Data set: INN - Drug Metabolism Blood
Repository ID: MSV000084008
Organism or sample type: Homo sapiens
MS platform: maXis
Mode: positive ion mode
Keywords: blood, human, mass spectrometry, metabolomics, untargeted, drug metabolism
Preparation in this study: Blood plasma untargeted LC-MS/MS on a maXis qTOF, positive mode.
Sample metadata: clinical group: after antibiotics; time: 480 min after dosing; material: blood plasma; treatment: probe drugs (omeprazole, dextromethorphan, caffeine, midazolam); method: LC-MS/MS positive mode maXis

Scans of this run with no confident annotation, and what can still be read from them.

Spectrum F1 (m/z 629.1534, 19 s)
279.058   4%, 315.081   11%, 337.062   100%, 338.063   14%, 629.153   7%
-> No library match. Ranked ion formulas (unconfirmed): C30H29O15+ (score 0.23, explains 100%).

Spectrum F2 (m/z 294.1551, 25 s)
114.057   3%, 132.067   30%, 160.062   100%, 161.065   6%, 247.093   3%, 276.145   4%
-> Likely formula C12H23NO7 ([M+H]+, ion C12H24NO7+). Estimated probability 0.77.
Peak formulas, by exact mass: 132.067 C5H10NO3+ | 160.062 C6H10NO4+ | 276.145 C12H22NO6+ loss of H2O

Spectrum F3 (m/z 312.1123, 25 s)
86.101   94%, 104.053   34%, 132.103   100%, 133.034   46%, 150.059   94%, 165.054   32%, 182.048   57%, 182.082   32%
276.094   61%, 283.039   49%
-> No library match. No confident formula. Losses from the precursor: C6H10O5 to 150.059. By mass alone: 132.103 C6H14NO2+.

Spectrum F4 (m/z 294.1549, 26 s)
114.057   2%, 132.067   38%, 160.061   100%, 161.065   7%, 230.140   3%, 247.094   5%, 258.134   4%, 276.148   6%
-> Likely formula C12H23NO7 ([M+H]+, ion C12H24NO7+). Estimated probability 0.77.
Peak formulas, by exact mass: 132.067 C5H10NO3+ | 160.061 C6H10NO4+

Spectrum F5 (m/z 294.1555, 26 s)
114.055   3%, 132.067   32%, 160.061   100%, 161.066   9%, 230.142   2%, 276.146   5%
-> Likely formula C12H23NO7 ([M+H]+, ion C12H24NO7+). Estimated probability 0.77.
Peak formulas, by exact mass: 132.067 C5H10NO3+ | 160.061 C6H10NO4+ | 276.146 C12H22NO6+ loss of H2O

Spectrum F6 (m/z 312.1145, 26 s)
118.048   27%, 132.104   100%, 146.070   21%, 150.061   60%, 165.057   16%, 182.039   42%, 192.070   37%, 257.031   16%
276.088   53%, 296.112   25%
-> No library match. No confident formula. Losses from the precursor: C6H10O5 to 150.061.

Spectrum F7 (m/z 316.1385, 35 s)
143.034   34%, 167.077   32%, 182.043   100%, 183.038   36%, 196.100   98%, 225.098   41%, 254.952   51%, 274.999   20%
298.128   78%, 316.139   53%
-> Likely formula C12H23NO7 ([M+Na]+, ion C12H23NNaO7+). A better scan would help confirm this. Estimated probability 0.81.
Peak formulas, by exact mass: 143.034 C6H7O4+ | 182.043 C6H9NNaO4+ | 225.098 C8H17O7+ loss of C4H6NNa | 298.128 C12H21NNaO6+ loss of H2O | 316.139 C12H23NNaO7+ (precursor)
Candidates for C12H23NO7 [M+Na]+, with the chance of each: CCC(C)C(NC(C=O)C(O)C(O)C(O)CO)C(=O)O (in silico) (0.11) | CC(C)CC(NC(C=O)C(O)C(O)C(O)CO)C(=O)O (0.11) | none of these (0.78)

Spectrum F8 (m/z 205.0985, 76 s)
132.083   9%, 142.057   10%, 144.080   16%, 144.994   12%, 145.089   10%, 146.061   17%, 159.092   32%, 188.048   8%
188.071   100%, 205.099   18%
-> Likely Tryptophan, NC(Cc1c[nH]c2ccccc12)C(=O)O (C11H12N2O2, [M+H]+). Estimated probability 0.80.
Peak formulas, by exact mass: 144.080 C10H10N+ loss of CH3NO2 | 146.061 C9H8NO+ loss of C2H5NO | 159.092 C10H11N2+ tryptophan immonium | 188.071 C11H10NO2+ loss of NH3 | 205.099 C11H13N2O2+ (precursor)
Candidates for C11H12N2O2 [M+H]+, with the chance of each: Tryptophan, NC(Cc1c[nH]c2ccccc12)C(=O)O (0.80) | none of these (0.20)

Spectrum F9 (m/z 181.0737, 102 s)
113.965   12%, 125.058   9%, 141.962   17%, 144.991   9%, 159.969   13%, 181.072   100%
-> Ion formula C7H9N4O2+; adduct and structure open. A better scan would help confirm this.

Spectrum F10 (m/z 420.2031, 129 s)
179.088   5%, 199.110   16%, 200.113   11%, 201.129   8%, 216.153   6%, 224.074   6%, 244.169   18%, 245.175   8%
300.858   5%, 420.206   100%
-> [M+H]+ of C22H29NO7; a weak lead is O=C(O)C1OC(Oc2ccc3c(c2)C24CCCCC2C(C3)NCC4)C(O)C(O)C1O or something close to it. Estimated probability 0.59.
Peak formulas, by exact mass: 199.110 C14H15O+ | 201.129 C14H17O+ | 244.169 C16H22NO+ | 420.206 C22H30NO7+ (precursor)
Candidates for C22H29NO7 [M+H]+, with the chance of each: O=C(O)C1OC(Oc2ccc3c(c2)C24CCCCC2C(C3)NCC4)C(O)C(O)C1O (0.59) | none of these (0.41)

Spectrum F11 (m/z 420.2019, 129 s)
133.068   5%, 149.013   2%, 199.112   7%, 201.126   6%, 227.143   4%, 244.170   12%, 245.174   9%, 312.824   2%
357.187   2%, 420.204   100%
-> [M+H]+ of C22H29NO7; a weak lead is O=C(O)C1OC(Oc2ccc3c(c2)C24CCCCC2C(C3)NCC4)C(O)C(O)C1O or something close to it. Estimated probability 0.62.
Peak formulas, by exact mass: 199.112 C14H15O+ | 201.126 C14H17O+ | 227.143 C16H19O+ | 244.170 C16H22NO+ | 245.174 C13H25O4+ | 420.204 C22H30NO7+ (precursor)
Candidates for C22H29NO7 [M+H]+, with the chance of each: O=C(O)C1OC(Oc2ccc3c(c2)C24CCCCC2C(C3)NCC4)C(O)C(O)C1O (0.62) | O=C(O)C1OC(Oc2ccc3c(c2)C24CCNC(CC2)CC4CC3)C(O)C(O)C1O (0.04) | none of these (0.34)

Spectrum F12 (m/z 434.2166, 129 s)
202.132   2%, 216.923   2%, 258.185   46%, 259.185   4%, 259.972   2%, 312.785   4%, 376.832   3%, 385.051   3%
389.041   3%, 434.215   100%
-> [M+H]+ of C23H31NO7; a weak lead is dextrorphan O-glucuronide, CN1CCC23CCCCC2C1Cc1ccc(OC2OC(C(=O)O)C(O)C(O)C2O)cc13 or something close to it. A better scan would help confirm this. Estimated probability 0.62.
Peak formulas, by exact mass: 258.185 C17H24NO+ | 434.215 C23H32NO7+ (precursor)
Candidates for C23H31NO7 [M+H]+, with the chance of each: dextrorphan O-glucuronide, CN1CCC23CCCCC2C1Cc1ccc(OC2OC(C(=O)O)C(O)C(O)C2O)cc13 (0.62) | none of these (0.38)

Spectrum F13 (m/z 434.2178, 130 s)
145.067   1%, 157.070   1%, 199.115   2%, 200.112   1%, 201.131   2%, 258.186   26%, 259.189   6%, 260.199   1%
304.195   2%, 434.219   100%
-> [M+H]+ of C23H31NO7; a weak lead is dextrorphan O-glucuronide, CN1CCC23CCCCC2C1Cc1ccc(OC2OC(C(=O)O)C(O)C(O)C2O)cc13 or something close to it. A better scan would help confirm this. Estimated probability 0.60.
Peak formulas, by exact mass: 258.186 C17H24NO+ | 434.219 C23H32NO7+ (precursor)
Candidates for C23H31NO7 [M+H]+, with the chance of each: dextrorphan O-glucuronide, CN1CCC23CCCCC2C1Cc1ccc(OC2OC(C(=O)O)C(O)C(O)C2O)cc13 (0.60) | none of these (0.40)

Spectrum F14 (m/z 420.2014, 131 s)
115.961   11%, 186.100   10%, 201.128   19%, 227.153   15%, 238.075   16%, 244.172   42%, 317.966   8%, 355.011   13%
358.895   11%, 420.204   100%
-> [M+H]+ of C22H29NO7; a weak lead is O=C(O)C1OC(Oc2ccc3c(c2)C24CCCCC2C(C3)NCC4)C(O)C(O)C1O or something close to it.

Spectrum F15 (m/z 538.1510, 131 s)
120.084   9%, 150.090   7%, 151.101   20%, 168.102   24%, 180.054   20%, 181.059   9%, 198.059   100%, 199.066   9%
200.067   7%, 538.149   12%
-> Tentative composition C23H28N3O10S+. Estimated probability 0.58.
Peak formulas, by exact mass: 120.084 C5H14NS+ | 150.090 C9H12NO+ | 168.102 C9H14NO2+ | 180.054 C11H6N3+ | 200.067 C7H10N3O4+ | 538.149 C23H28N3O10S+ (precursor)

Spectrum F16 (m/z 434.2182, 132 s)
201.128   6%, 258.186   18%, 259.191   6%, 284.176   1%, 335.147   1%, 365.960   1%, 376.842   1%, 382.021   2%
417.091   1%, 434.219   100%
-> [M+H]+ of C23H31NO7; a weak lead is dextrorphan O-glucuronide, CN1CCC23CCCCC2C1Cc1ccc(OC2OC(C(=O)O)C(O)C(O)C2O)cc13 or something close to it. Estimated probability 0.63.
Peak formulas, by exact mass: 201.128 C14H17O+ | 258.186 C17H24NO+ | 335.147 C18H23O6+ loss of C5H9NO | 434.219 C23H32NO7+ (precursor)
Candidates for C23H31NO7 [M+H]+, with the chance of each: dextrorphan O-glucuronide, CN1CCC23CCCCC2C1Cc1ccc(OC2OC(C(=O)O)C(O)C(O)C2O)cc13 (0.63) | C[N+]1(C2OC(C(=O)[O-])C(O)C(O)C2O)CCC23CCCCC2C1Cc1ccc(O)cc13 (in silico) (0.03) | none of these (0.34)

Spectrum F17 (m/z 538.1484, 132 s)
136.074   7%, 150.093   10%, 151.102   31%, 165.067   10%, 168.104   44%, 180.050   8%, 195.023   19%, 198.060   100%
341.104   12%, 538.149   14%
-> Tentative composition C23H28N3O10S+. Estimated probability 0.58.
Peak formulas, by exact mass: 136.074 C8H10NO+ | 150.093 C9H12NO+ | 165.067 C8H9N2O2+ | 180.050 C5H10NO6+ | 538.149 C23H28N3O10S+ (precursor)

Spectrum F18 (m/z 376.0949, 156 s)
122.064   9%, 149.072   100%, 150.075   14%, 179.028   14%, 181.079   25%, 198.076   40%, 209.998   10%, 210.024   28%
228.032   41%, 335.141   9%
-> Likely COc1ccc2nc(S(=O)Cc3ncc(C(=O)O)c(OC)c3C)[nH]c2c1 (C17H17N3O5S, [M+H]+). Likely class: Benzimidazoles. Estimated probability 0.84.
Peak formulas, by exact mass: 149.072 C8H9N2O+ | 179.028 C8H7N2OS+ | 181.079 C9H13N2S+ | 198.076 C9H12NO4+ | 210.024 C9H8NO3S+
Candidates for C17H17N3O5S [M+H]+, with the chance of each: COc1ccc2nc(S(=O)Cc3ncc(C(=O)O)c(OC)c3C)[nH]c2c1 (0.84) | none of these (0.16)

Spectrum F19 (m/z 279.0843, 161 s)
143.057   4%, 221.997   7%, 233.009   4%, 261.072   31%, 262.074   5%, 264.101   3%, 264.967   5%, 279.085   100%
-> Tentative composition C12H16NaO6+. A better scan would help confirm this. Estimated probability 0.75.
Peak formulas, by exact mass: 261.072 C12H14NaO5+ loss of H2O | 279.085 C12H16NaO6+ (precursor)

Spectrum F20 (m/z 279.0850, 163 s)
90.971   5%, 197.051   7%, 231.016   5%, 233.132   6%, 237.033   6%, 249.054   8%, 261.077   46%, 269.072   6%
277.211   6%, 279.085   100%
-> Tentative composition C12H16NaO6+. A better scan would help confirm this.

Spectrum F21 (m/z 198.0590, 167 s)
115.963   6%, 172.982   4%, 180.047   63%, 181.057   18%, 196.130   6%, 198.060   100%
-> Likely formula C9H11NO2S ([M+H]+, ion C9H12NO2S+). Estimated probability 0.88.
Peak formulas, by exact mass: 180.047 C9H10NOS+ loss of H2O | 198.060 C9H12NO2S+ (precursor)

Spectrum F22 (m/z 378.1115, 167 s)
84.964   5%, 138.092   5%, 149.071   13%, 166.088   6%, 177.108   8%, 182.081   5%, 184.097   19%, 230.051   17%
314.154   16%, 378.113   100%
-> Likely formula C17H19N3O5S ([M+H]+, ion C17H20N3O5S+).

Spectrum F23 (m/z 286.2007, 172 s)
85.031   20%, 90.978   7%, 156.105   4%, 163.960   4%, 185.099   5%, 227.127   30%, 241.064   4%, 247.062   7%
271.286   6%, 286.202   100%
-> Tentative composition C15H28NO4+.

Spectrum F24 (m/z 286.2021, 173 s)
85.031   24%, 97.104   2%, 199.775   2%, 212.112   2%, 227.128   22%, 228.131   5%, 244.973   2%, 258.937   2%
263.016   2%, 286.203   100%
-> Ion formula C15H28NO4+; adduct and structure open.

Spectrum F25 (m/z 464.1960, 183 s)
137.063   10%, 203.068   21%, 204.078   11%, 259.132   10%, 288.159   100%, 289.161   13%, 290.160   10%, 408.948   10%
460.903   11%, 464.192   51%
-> Likely formula C23H29NO9 ([M+H]+, ion C23H30NO9+). Estimated probability 0.89.
Peak formulas, by exact mass: 259.132 C16H19O3+ | 288.159 C17H22NO3+ | 290.160 C13H24NO6+ | 464.192 C23H30NO9+ (precursor)
Candidates for C23H29NO9 [M+H]+, with the chance of each: COc1cc(C=CC=CC(=O)N2CCCCC2)ccc1OC1OC(C(=O)O)C(O)C(O)C1O (in silico) (0.20) | none of these (0.80)

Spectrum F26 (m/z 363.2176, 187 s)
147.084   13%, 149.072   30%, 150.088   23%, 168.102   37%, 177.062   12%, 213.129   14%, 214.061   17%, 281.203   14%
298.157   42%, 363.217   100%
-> Tentative composition C21H31O5+. A better scan would help confirm this.

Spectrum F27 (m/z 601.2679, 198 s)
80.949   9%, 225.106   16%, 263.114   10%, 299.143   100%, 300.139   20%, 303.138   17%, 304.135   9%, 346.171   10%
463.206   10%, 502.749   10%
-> Tentative composition C33H37N4O7+. A better scan would help confirm this. Estimated probability 0.71.
Peak formulas, by exact mass: 225.106 C7H17N2O6+ | 299.143 C22H19O+ | 300.139 C21H18NO+ | 303.138 C21H19O2+ | 304.135 C20H18NO2+ | 463.206 C30H27N2O3+

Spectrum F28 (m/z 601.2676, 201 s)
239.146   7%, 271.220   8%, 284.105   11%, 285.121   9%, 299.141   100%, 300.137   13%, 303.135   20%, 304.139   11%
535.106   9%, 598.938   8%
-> Tentative composition C33H37N4O7+. A better scan would help confirm this. Estimated probability 0.72.
Peak formulas, by exact mass: 304.139 C13H22NO7+

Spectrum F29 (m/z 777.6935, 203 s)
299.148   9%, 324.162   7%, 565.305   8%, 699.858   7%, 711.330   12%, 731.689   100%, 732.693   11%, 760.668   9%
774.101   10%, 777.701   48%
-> Ion formula C47H94NaO6+; adduct and structure open. A better scan would help confirm this. Estimated probability 0.90.
Peak formulas, by exact mass: 731.689 C46H92NaO4+ loss of CH2O2 | 777.701 C47H94NaO6+ (precursor)

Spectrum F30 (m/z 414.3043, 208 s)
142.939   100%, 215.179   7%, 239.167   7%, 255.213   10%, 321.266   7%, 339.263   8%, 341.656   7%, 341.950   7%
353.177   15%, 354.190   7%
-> Tentative composition C26H40NO3+. A better scan would help confirm this. Much of the strong signal is not assigned to this ion.

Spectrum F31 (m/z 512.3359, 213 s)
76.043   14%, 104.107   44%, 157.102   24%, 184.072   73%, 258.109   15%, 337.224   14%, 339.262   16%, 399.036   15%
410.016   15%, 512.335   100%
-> Tentative composition C24H51NO8P+. Estimated probability 0.55.
Peak formulas, by exact mass: 104.107 C5H14NO+ | 157.102 C12H13+ | 184.072 C5H15NO4P+ | 258.109 C8H21NO6P+ | 339.262 C17H40O4P+ | 512.335 C24H51NO8P+ (precursor)

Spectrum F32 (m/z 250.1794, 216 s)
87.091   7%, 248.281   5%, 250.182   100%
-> Tentative composition C15H24NO2+. A better scan would help confirm this.

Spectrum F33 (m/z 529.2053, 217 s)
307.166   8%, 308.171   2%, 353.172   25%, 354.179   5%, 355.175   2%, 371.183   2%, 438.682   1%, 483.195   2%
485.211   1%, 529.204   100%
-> Tentative composition C26H34NaO10+. A better scan would help confirm this. Estimated probability 0.87.
Peak formulas, by exact mass: 353.172 C20H26NaO4+ | 483.195 C25H32NaO8+ loss of CH2O2 | 485.211 C25H34NaO8+ loss of CO2 | 529.204 C26H34NaO10+ (precursor)

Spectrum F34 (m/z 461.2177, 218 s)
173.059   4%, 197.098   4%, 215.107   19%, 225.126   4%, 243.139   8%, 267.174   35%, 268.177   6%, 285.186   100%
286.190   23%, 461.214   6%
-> Likely formula C25H32O8 ([M+H]+, ion C25H33O8+). Estimated probability 0.86.
Peak formulas, by exact mass: 173.059 C11H9O2+ | 197.098 C14H13O+ | 215.107 C14H15O2+ | 243.139 C16H19O2+ | 267.174 C19H23O+ | 285.186 C19H25O2+ | 461.214 C25H33O8+ (precursor)
